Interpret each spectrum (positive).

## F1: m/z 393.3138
110.1061 = 43, 123.1209 = 68, 125.0518 = 56, 131.0830 = 44, 134.0968 = 117, 144.1360 = 51, 145.1000 = 98, 151.1490 = 64 "C11H19+", 155.0879 = 48, 157.1054 = 60, 171.1240 = 58, 173.0916 = 88, 173.1296 = 56, 197.1370 = 45, 199.1481 = 58 "C15H19+", 209.1327 = 79 "C16H17+", 211.1443 = 76, 213.1330 = 49, 215.1511 = 45, 224.1537 = 98, 225.1570 = 48, 227.0483 = 46, 227.1755 = 67, 241.1497 = 96, 250.1677 = 50, 253.1564 = 138, 267.1747 = 142 "C19H23O+", 268.1810 = 999 "C19H24O+•", 269.1885 = 203 "C19H25O+", 320.3373 = 46, 322.3119 = 46, 323.2414 = 60, 332.3347 = 44, 338.3698 = 54, 391.1641 = 54, 393.3145 = 322 "precursor"
Annotation: Tentative composition C28H41O+. Class: Steroids and steroid derivatives. Estimated probability 0.59. Eluted at 9.0 min.
Ranked candidates: Ananstrep C, CC(C)C(C)C=CC(C)C1CCC2C3=C(CCC21C)C1(C)CCC(O)CC12OC2C3O as [M+H-2H2O]+ 0.06 | C=C(C=CC(C)C1CCC2C3=CC=C4CCCCC4(C)C3CCC21C)C(C)C=O as [M+H]+ 0.04 | not listed 0.90

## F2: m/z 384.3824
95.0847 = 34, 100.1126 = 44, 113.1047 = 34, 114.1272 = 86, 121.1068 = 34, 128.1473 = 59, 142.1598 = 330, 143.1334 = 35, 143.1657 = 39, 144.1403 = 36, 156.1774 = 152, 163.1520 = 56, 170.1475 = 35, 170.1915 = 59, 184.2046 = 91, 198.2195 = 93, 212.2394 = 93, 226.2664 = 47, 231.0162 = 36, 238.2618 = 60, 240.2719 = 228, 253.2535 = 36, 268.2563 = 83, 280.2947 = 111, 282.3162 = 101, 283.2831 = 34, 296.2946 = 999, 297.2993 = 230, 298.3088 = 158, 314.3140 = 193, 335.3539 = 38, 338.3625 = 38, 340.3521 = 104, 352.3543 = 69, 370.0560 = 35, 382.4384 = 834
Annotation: Composition C24H50NO2+; not identified further. This scan alone may not settle the call. Eluted at 9.0 min.

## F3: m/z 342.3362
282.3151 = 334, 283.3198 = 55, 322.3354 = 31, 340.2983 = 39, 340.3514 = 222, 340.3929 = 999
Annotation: C21H44NO2+; most likely C21H43NO2 as [M+H]+. No structure assigned. Much of the strong signal is not assigned to this ion. Eluted at 9.0 min.

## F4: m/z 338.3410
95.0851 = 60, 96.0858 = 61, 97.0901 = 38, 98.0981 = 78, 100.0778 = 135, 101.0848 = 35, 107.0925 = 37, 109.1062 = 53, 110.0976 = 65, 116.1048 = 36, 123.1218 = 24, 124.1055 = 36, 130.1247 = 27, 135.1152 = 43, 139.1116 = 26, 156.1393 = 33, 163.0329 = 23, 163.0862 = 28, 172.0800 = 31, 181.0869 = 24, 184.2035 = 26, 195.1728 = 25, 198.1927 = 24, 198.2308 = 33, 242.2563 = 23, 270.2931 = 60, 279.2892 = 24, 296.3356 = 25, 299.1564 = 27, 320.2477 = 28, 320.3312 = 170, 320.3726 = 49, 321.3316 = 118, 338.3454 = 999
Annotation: Losses from the precursor: H2O to 320.3312. By mass alone: 95.0851 C7H11+. No confident formula. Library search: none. Eluted at 9.1 min.

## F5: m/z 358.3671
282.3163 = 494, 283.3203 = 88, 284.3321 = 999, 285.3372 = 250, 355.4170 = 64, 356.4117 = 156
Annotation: Tentative formulas, best first: C22H48NO2+ (40% of fragment height). If right, neutral C22H47NO2, [M+H]+. If C22H48NO2+: peaks explained: 284.3321 C19H42N+, 282.3163 C19H40N+. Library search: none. Eluted at 9.1 min.

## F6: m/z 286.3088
100.1139 = 44, 156.1795 = 44, 184.2025 = 54, 189.1153 = 40, 198.2223 = 450 "C13H28N+ (C5H12O lost)", 199.2253 = 55, 212.2392 = 48, 216.2019 = 35, 216.2326 = 160 "C13H30NO+ (C5H10 lost)", 240.2645 = 39, 245.1580 = 38, 254.2847 = 999 "C17H36N+ (CH4O lost)", 255.2873 = 367, 256.2946 = 72
Annotation: Tentative composition C18H40NO+. This scan alone may not settle the call. Estimated probability 0.82. Eluted at 9.1 min.

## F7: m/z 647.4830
139.0393 = 77 "C7H7O3+", 153.0520 = 51 "C6H10NaO3+", 198.0495 = 120, 209.1146 = 78 "C10H18NaO3+", 211.0571 = 194 "C8H12NaO5+", 223.1310 = 119 "C11H20NaO3+", 225.0747 = 44 "C11H13O5+", 247.1283 = 109, 263.1619 = 48 "C14H24NaO3+", 279.2316 = 47 "C18H31O2+", 281.1350 = 58 "C13H22NaO5+", 295.1493 = 38, 303.1519 = 116, 309.1641 = 38, 313.2715 = 127, 317.2064 = 41, 335.2182 = 123 "C18H32NaO4+", 335.2557 = 117 "C19H36NaO3+", 391.2443 = 102 "C21H36NaO5+", 407.2744 = 362 "C22H40NaO5+", 408.2740 = 82, 421.2949 = 57 "C25H41O5+", 463.3377 = 111 "C26H48NaO5+", 464.3378 = 39, 477.3544 = 47 "C27H50NaO5+", 507.3622 = 50, 517.3823 = 48, 518.3901 = 279, 519.3948 = 84, 531.4032 = 50 "C31H56NaO5+", 559.3945 = 999 "C32H56NaO6+ (C5H12O lost)", 560.4014 = 301 "C32H57NaO6+•", 561.4056 = 67, 629.4731 = 125 "C37H66NaO6+ (H2O lost)", 630.4738 = 63, 647.4843 = 152 "precursor"
Annotation: Tentative composition C37H68NaO7+. Eluted at 9.1 min.

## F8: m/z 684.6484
252.2682 = 127 "C17H34N+", 253.2778 = 32, 254.2857 = 40, 264.2687 = 482 "C18H34N+", 265.2524 = 178 "C18H33O+", 266.2552 = 32, 270.2790 = 38, 282.2786 = 999 "C18H36NO+", 283.2823 = 200, 300.2899 = 404 "C18H38NO2+", 301.2904 = 61, 318.2988 = 44 "C18H40NO3+", 384.3859 = 73, 648.6265 = 108 "C42H82NO3+ (2 H2O lost)", 649.6361 = 70, 666.6364 = 314 "C42H84NO4+ (H2O lost)", 667.6400 = 187
Annotation: A weak lead: Cer 42:0;O4, C42H85NO5, [M+H]+. Estimated probability 0.53. Eluted at 9.2 min.

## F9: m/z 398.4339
100.1122 = 76 "C6H14N+", 107.0922 = 59, 110.0996 = 82, 114.1297 = 56, 142.1248 = 45, 142.1587 = 72 "C9H20N+", 144.1078 = 49, 144.1402 = 49, 170.1919 = 70, 212.2375 = 65 "C14H30N+", 226.2530 = 67 "C15H32N+", 240.2796 = 60, 267.8141 = 51, 268.2975 = 75, 272.1672 = 57, 272.2945 = 461 "C17H38NO+", 282.3113 = 67, 286.2705 = 47, 296.2971 = 63, 296.3294 = 109, 308.3341 = 76, 310.3450 = 999 "C21H44N+ (C5H12O lost)", 311.3500 = 184, 312.3677 = 66, 313.3662 = 76, 325.3656 = 44, 328.3584 = 544 "C21H46NO+ (C5H10 lost)", 329.3576 = 202, 336.3561 = 169, 338.3731 = 64, 342.3365 = 56, 352.3569 = 221, 353.3655 = 78, 380.3820 = 97, 396.3781 = 197, 396.4581 = 223
Annotation: Tentative composition C26H56NO+. Estimated probability 0.58. Eluted at 9.2 min.

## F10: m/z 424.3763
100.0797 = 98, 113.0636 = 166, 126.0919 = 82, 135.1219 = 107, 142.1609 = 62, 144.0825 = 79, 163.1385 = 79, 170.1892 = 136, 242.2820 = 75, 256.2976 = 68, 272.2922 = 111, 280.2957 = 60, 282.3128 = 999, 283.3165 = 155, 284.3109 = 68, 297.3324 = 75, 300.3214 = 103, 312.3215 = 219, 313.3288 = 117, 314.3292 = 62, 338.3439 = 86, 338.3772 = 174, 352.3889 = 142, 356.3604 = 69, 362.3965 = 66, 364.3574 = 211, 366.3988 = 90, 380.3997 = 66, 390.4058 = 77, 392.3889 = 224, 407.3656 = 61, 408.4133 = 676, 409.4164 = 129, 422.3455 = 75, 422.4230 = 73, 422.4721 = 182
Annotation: Tentative composition C26H50NO3+. This scan alone may not settle the call. Eluted at 9.3 min.

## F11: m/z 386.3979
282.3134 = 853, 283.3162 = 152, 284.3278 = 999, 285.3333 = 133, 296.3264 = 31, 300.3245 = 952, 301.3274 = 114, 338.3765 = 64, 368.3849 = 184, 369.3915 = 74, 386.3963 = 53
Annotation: Tentative composition C24H52NO2+. This ion alone may not settle the call. Eluted at 9.3 min.

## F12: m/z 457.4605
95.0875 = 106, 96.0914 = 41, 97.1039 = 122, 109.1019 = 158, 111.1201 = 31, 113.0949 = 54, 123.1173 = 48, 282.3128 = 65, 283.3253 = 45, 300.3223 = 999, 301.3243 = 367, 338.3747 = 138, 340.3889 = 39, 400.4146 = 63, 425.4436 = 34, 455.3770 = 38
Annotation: Tentative composition C29H61O3+. This scan alone may not settle the call. Much of the strong signal is not assigned to this ion. Eluted at 9.3 min.

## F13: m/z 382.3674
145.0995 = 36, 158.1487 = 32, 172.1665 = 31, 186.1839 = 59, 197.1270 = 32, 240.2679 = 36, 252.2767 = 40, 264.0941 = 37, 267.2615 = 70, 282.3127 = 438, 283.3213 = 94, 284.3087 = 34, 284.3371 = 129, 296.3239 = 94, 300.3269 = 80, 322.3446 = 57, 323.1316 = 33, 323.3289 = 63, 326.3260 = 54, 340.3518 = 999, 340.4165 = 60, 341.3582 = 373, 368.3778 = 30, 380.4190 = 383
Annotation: Tentative composition C24H48NO2+. This scan alone may not settle the call. Eluted at 9.3 min.

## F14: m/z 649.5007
173.1433 = 35, 207.0961 = 119, 254.1183 = 32, 263.1221 = 165, 264.1336 = 52, 310.3395 = 53, 313.2715 = 66, 315.0994 = 38, 319.2216 = 58, 324.3582 = 42, 335.1481 = 70, 340.3881 = 37, 354.3672 = 32, 377.1940 = 40, 405.2080 = 33, 405.2404 = 45, 407.2502 = 36, 407.2785 = 38, 417.1376 = 33, 495.2661 = 52, 507.3545 = 53, 519.3058 = 47, 519.3669 = 999 "C29H52NaO6+", 520.3694 = 468, 521.3652 = 46, 550.3132 = 33, 551.3475 = 33, 605.3770 = 75, 607.3621 = 48, 631.4880 = 36, 646.7219 = 70, 647.4193 = 33, 647.4745 = 75, 647.5558 = 57, 647.7173 = 100, 649.5059 = 48 "precursor"
Annotation: Tentative composition C37H70NaO7+. This scan alone may not settle the call. Estimated probability 0.76. Eluted at 9.4 min.

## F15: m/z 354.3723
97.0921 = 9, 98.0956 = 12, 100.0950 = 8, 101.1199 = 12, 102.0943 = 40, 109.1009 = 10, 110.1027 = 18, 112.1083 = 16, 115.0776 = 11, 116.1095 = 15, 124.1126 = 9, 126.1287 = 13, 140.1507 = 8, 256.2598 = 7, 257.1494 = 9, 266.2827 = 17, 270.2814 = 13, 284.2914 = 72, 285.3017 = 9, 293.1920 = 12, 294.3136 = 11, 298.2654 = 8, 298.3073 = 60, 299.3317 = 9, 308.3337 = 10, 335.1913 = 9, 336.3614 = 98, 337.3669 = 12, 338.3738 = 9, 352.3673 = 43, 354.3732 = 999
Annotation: Tentative composition C23H48NO+. This scan alone may not settle the call. Eluted at 9.5 min.

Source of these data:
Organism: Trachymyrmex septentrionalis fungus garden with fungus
Instrument: maXis
Study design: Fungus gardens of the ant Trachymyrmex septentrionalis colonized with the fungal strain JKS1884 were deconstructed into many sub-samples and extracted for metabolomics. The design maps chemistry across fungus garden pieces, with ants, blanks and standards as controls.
Strain: JKS1884
Material: fungus garden
Method: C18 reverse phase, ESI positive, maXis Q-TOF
Extract: dichloromethane-methanol 2:1
Dataset: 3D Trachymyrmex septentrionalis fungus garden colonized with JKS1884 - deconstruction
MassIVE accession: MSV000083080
